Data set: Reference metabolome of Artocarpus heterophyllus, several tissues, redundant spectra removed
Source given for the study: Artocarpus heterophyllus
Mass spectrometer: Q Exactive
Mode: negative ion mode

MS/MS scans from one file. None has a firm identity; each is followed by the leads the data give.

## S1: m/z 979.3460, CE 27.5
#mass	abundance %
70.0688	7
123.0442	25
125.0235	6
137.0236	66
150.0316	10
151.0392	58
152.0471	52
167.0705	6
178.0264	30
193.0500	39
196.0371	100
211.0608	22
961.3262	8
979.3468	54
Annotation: By mass alone: 152.0471 C6H6N3O2-, 150.0316 C6H4N3O2-. No formula scored well. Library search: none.

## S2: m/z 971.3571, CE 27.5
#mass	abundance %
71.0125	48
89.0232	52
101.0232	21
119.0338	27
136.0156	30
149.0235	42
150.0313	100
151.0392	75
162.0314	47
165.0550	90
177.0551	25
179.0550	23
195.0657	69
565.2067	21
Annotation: By mass alone: 150.0313 C6H4N3O2-. No formula scored well. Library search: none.

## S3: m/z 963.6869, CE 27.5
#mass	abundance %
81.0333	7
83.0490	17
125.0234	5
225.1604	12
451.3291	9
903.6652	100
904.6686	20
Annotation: Tentatively O=C1CCCCC(=O)NCCCCCCNC(=O)CCCCC(=O)NCCCCCCNC(=O)CCCCC(=O)NCCCCCCNC(=O)CCCCC(=O)NCCCCCCN1 (C48H88N8O8, [M+CH3COO]-).
Chance of each structure for C48H88N8O8 [M+CH3COO]-: O=C1CCCCC(=O)NCCCCCCNC(=O)CCCCC(=O)NCCCCCCNC(=O)CCCCC(=O)NCCCCCCNC(=O)CCCCC(=O)NCCCCCCN1 (67%); not listed (33%)

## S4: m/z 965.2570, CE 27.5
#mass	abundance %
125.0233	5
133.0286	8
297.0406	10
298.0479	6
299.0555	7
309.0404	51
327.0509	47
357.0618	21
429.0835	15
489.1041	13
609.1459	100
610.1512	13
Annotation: Best ion formula, uncertain: C43H49O25-.

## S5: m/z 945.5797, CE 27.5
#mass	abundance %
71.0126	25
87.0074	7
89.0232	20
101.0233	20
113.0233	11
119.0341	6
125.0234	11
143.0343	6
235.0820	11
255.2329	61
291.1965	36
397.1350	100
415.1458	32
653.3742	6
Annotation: Best ion formula, uncertain: C49H85O17-.

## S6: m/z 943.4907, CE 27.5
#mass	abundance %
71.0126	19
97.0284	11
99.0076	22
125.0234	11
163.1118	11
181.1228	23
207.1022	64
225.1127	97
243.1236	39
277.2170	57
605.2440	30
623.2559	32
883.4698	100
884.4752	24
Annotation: Precursor loses C2H4O2 to 883.4698. Best ion formula, uncertain: C47H75O19-.

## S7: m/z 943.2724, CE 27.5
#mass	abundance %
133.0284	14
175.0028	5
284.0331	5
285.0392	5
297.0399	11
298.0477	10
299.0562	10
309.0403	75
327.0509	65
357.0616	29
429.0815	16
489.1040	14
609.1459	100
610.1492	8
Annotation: Ion C41H51O25-, likely [M-H]- of C41H52O25; structure open.

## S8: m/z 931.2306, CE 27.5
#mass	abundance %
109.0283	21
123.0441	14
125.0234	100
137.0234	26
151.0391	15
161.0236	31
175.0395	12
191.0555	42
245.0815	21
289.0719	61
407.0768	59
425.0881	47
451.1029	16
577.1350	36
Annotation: Ion C46H43O21-, likely [M+HCOO]- of C45H42O19; structure open.
